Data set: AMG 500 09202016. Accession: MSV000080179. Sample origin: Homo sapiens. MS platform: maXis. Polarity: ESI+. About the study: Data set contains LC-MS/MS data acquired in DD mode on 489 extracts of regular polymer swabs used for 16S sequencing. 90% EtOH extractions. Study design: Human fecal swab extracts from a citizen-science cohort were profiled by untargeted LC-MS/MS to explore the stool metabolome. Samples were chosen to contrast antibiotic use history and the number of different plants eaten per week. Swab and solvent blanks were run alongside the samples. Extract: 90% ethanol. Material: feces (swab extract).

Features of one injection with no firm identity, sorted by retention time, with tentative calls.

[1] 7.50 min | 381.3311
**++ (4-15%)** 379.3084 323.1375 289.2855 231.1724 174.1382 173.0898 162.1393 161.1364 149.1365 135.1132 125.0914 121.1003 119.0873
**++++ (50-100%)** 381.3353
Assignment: Ion formula probably C22H46NaO3+. This ion alone may not settle the call.

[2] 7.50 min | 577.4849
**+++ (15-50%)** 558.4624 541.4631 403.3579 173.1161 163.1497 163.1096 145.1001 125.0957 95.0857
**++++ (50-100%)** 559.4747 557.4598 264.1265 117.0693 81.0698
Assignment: Ion formula probably C36H65O5+. This scan alone may not settle the call.
Assigned peaks: 559.4747: C36H63O4+ (loss of H2O); 541.4631: C36H61O3+ (loss of 2 H2O); 403.3579: C27H47O2+; 173.1161: C9H17O3+; 145.1001: C11H13+; 125.0957: C8H13O+; 117.0693: C9H9+; 95.0857: C7H11+; 81.0698: C6H9+

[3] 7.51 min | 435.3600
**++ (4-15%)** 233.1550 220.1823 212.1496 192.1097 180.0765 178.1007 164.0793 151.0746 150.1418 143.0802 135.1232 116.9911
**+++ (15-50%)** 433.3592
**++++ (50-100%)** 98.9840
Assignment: Ion formula probably C24H52O4P+. Likely class: Organic phosphoric acids and derivatives.
Assigned peaks: 98.9840: H4O4P+
Candidates for C24H51O4P [M+H]+, with the chance of each: Tris(2-ethylhexyl)phosphate, CCCCC(CC)COP(=O)(OCC(CC)CCCC)OCC(CC)CCCC: 0.25; didodecyl hydrogen phosphate, CCCCCCCCCCCCOP(=O)(O)OCCCCCCCCCCCC: 0.06; trioctyl phosphate, CCCCCCCCOP(=O)(OCCCCCCCC)OCCCCCCCC: 0.04; tetracosyl dihydrogen phosphate, CCCCCCCCCCCCCCCCCCCCCCCCOP(=O)(O)O: 0.03; none of these: 0.62

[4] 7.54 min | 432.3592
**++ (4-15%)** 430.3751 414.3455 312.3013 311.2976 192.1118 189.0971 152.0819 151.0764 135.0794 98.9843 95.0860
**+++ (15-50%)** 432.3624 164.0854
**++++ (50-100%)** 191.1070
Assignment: Formula candidates: C26H46N3O2+ 0.65; C24H51NO3P+ 0.09. If right, neutral C26H45N3O2, [M+H]+. If C26H46N3O2+: main product ions: 414.3455 C26H44N3O+, 312.3013 C18H38N3O+, 191.1070 C12H15O2+, 152.0819 C7H10N3O+, 135.0794 C9H11O+, 95.0860 C7H11+.

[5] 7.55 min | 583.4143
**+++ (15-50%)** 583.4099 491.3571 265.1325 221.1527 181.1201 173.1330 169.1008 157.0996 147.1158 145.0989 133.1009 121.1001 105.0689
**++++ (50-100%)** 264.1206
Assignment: Ion formula probably C40H55O3+. Likely class: Prenol lipids.
Assigned peaks: 583.4099: C40H55O3+ precursor; 221.1527: C14H21O2+; 173.1330: C13H17+; 169.1008: C13H13+; 147.1158: C11H15+; 133.1009: C10H13+; 121.1001: C9H13+; 105.0689: C8H9+
Candidates for C40H56O4 [M+H-H2O]+, with the chance of each: 9'-cis-neoxanthin, CC(C=C=C1C(C)(C)CC(O)CC1(C)O)=CC=CC(C)=CC=CC=C(C)C=CC=C(C)C=CC12OC1(C)CC(O)CC2(C)C: 0.24; none of these: 0.76

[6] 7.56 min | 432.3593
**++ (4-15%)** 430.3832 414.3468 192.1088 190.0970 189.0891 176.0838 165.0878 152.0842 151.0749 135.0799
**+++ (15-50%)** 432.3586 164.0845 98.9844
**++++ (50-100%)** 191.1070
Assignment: Formula candidates: C26H46N3O2+ 0.24; C24H51NO3P+ 0.17.

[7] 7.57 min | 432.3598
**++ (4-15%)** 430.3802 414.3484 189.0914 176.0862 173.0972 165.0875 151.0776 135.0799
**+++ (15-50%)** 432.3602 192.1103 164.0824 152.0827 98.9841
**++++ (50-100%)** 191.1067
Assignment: Formula candidates: C26H46N3O2+ 0.17.

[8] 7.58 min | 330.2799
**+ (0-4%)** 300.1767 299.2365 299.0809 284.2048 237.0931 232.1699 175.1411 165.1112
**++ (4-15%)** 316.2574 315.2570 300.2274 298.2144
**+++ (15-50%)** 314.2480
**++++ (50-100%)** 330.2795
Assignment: Ion formula probably C22H36NO+.
Assigned peaks: 330.2795: C22H36NO+ precursor; 315.2570: C21H33NO+•; 314.2480: C21H32NO+ (loss of CH4); 299.2365: C21H31O+ (loss of CH5N); 232.1699: C15H22NO+ (loss of C7H14)
Candidates for C22H35NO [M+H]+, with the chance of each: CC=C1C(=O)CC2C3CCC4CC(NC)CCC4(C)C3CCC12C: 0.14; none of these: 0.86
